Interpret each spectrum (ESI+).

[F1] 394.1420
337.177, 3 | 324.109, 2 | 323.105, 29 "C15H19N2O4S+ (loss of C3H5NO)" | 307.082, 2 | 306.079, 27 "C15H16NO4S+ (loss of C3H8N2O)"
285.122, 3 | 250.016, 18 "C11H8NO4S+ (loss of C7H16N2O)" | 244.042, 1 | 242.117, 7 | 223.006, 8 "C10H7O4S+ (loss of C8H17N3O)"
221.991, 1 | 220.990, 44 | 175.038, 2 | 171.102, 1 | 170.096, 1
159.044, 9 "C10H7O2+" | 136.050, 3 | 127.086, 6 "C6H11N2O+" | 100.076, 2 | 86.097, 26 "C5H12N+"
85.089, 3 | 85.085, 1 | 84.081, 100 "C5H10N+" | 82.066, 1 | 72.045, 2
69.070, 4 "C5H9+"
What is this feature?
Best ion formula, uncertain: C18H24N3O5S+. Estimated probability 0.71. Observed at 959 s.
Chance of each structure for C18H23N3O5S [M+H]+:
- CCNC(=O)NCCCCCNS(=O)(=O)C1=CC(=O)c2ccccc2C1=O (in silico) 10%
- none of these 90%

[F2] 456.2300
456.231, 100 "C25H34N3O3S+ precursor" | 319.147, 5 "C17H23N2O2S+ (loss of C8H11NO)" | 235.062, 1 | 234.058, 9 "C12H12NO2S+" | 234.021, 1
202.086, 4 "C12H12NO2+" | 187.062, 1 | 186.091, 4 "C12H12NO+" | 184.075, 1 | 174.091, 16 "C11H12NO+"
171.099, 2 | 170.096, 46 "C12H12N+" | 159.067, 1 | 146.096, 2 "C10H12N+" | 138.091, 13 "C8H12NO+"
131.049, 1 | 84.081, 4 "C5H10N+" | 72.045, 1
What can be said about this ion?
Best ion formula, uncertain: C25H34N3O3S+. Estimated probability 0.72. Observed at 934 s.

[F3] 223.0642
223.064, 5 "C9H11N4OS+ precursor" | 215.107, 6 | 172.075, 1 | 170.096, 1 | 166.043, 2
157.089, 2 | 152.027, 16 "C6H6N3S+ (loss of C3H5NO)" | 149.023, 3 | 124.021, 1 | 120.056, 21 "C6H6N3+ (loss of C3H5NOS)"
89.025, 1 | 88.022, 100 "C3H6NS+ (loss of C6H5N3O)" | 76.022, 67 "C2H6NS+ (loss of C7H5N3O)" | 72.045, 32 "C3H6NO+ (loss of C6H5N3S)"
Which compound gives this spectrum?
Best ion formula, uncertain: C9H11N4OS+. Estimated probability 0.67. Observed at 1003 s.
Chance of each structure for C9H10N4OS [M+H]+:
- CN(C)C(=S)On1nnc2ccccc21 (in silico) 16%
- none of these 84%

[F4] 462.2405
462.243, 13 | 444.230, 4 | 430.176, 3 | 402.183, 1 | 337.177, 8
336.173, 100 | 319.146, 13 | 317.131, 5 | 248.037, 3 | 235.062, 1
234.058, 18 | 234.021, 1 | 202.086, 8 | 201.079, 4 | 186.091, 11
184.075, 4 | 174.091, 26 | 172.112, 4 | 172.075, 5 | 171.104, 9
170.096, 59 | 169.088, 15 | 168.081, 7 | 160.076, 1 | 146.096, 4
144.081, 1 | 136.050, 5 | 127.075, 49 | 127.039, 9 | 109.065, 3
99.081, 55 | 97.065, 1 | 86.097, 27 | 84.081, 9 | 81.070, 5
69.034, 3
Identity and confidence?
Fragments with one fitting formula: 170.096 C12H12N+, 127.075 C7H11O2+, 127.039 C6H7O3+, 99.081 C6H11O+, 86.097 C5H12N+, 84.081 C5H10N+, 81.070 C6H9+. Tentative formulas, best first: C24H36N3O4S+ 0.44. Observed at 1043 s.

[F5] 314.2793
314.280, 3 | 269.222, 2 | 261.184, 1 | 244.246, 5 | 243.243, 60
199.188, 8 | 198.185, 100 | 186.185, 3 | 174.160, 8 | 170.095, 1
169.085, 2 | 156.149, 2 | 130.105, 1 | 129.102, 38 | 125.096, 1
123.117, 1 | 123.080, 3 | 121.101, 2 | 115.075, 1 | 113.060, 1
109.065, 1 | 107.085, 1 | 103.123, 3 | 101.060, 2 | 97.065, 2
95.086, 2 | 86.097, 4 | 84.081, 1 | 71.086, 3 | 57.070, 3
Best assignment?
Fragments with one fitting formula: 174.160 C8H20N3O+, 129.102 C6H13N2O+. Tentative formulas, best first: C17H36N3O2+ 0.35. Observed at 1038 s.

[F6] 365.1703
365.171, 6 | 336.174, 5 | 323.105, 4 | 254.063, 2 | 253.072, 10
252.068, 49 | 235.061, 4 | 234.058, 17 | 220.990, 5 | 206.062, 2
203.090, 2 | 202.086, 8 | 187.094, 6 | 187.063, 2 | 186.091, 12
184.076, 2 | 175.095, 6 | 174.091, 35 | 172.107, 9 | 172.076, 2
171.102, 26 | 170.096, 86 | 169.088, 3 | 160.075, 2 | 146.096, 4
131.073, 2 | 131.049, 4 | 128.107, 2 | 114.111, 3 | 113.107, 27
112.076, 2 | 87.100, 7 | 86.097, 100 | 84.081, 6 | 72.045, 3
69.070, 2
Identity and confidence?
Fragments with one fitting formula: 170.096 C12H12N+, 113.107 C6H13N2+, 86.097 C5H12N+, 84.081 C5H10N+. Observed at 903 s.

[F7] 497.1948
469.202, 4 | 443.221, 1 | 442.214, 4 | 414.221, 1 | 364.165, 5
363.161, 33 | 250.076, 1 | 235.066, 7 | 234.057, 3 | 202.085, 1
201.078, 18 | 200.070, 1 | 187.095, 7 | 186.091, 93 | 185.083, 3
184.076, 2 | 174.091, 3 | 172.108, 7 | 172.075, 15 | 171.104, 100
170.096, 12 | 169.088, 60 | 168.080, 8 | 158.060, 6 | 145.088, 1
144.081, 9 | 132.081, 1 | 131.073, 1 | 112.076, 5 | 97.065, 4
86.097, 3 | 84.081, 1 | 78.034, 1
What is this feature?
Fragments with one fitting formula: 170.096 C12H12N+, 144.081 C10H10N+. Observed at 835 s.

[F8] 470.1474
317.094, 2 | 308.115, 2 | 307.111, 29 "C15H19N2O3S+ (loss of C7H5N3O2)" | 299.084, 5 "C16H15N2O2S+ (loss of C6H9N3O3)" | 290.083, 17
276.076, 2 | 272.073, 8 "C15H14NO2S+ (loss of C7H10N4O3)" | 263.057, 4 | 254.062, 3 | 235.062, 4
235.024, 2 | 234.021, 52 "C11H8NO3S+" | 232.075, 6 | 231.067, 6 | 228.048, 6 "C13H10NOS+"
226.122, 16 | 222.022, 3 | 216.047, 4 "C12H10NOS+" | 204.011, 2 | 189.000, 13
188.017, 6 "C10H6NOS+" | 175.062, 6 "C8H7N4O+" | 170.096, 4 "C12H12N+" | 158.060, 6 "C10H8NO+" | 136.050, 13 "C6H6N3O+"
135.043, 3 | 120.056, 64 "C6H6N3+" | 114.092, 10 "C6H12NO+" | 113.079, 2 | 112.076, 100 "C6H10NO+"
96.081, 2 | 86.097, 31 "C5H12N+" | 84.081, 33 "C5H10N+" | 79.042, 2 | 78.034, 15 "C5H4N+"
69.071, 11 "C5H9+"
Best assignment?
Best ion formula, uncertain: C22H24N5O5S+. Estimated probability 0.58. Observed at 844 s.

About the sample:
Method: carboxylic derivatization
Run type: blank
Title: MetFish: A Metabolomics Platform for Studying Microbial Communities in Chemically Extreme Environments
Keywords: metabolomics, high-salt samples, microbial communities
